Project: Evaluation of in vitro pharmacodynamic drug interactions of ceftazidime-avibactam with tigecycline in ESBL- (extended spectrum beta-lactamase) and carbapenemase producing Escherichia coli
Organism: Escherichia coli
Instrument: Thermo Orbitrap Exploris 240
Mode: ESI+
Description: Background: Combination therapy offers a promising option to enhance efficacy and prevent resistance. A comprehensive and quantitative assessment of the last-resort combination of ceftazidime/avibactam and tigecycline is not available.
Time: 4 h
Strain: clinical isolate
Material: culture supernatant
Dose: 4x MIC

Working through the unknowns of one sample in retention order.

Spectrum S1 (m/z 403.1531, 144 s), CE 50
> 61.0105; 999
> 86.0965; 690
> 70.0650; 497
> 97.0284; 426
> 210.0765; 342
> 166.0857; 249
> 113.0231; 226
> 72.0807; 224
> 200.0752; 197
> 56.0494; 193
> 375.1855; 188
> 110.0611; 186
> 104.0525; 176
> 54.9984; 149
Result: Mass differences fit C8H13NO5 to 200.0752. Low-mass fragments fit 113.0231 C5H5O3+, 97.0284 C5H5O2+, 86.0965 C5H12N+, 72.0807 C4H10N+, 70.0650 C4H8N+, 56.0494 C3H6N+. Possible markers: 86.0965 (leucine or isoleucine immonium), 70.0650 (proline immonium). Ranked ion formulas (unconfirmed): C17H27N2O7S+ (78% of fragment height).

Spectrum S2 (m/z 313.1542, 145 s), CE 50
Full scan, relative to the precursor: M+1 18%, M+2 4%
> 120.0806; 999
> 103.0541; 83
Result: [M+H]+ of C18H20N2O3; probably Phe-Phe, NC(Cc1ccccc1)C(=O)NC(Cc1ccccc1)C(=O)O or a near isomer. Likely class: Carboxylic acids and derivatives. (p = 0.82).
Possible structures for C18H20N2O3 [M+H]+ (probability): Phe-Phe, NC(Cc1ccccc1)C(=O)NC(Cc1ccccc1)C(=O)O (0.82); other (0.18)
Peak formulas, by exact mass: m/z 120.0806 C8H10N+; m/z 103.0541 C8H7+

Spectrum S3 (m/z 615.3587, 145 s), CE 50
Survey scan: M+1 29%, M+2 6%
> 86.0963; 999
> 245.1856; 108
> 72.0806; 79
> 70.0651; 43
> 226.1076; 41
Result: Low-mass fragments fit 86.0963 C5H12N+, 72.0806 C4H10N+. Possible markers: 86.0963 (leucine or isoleucine immonium).
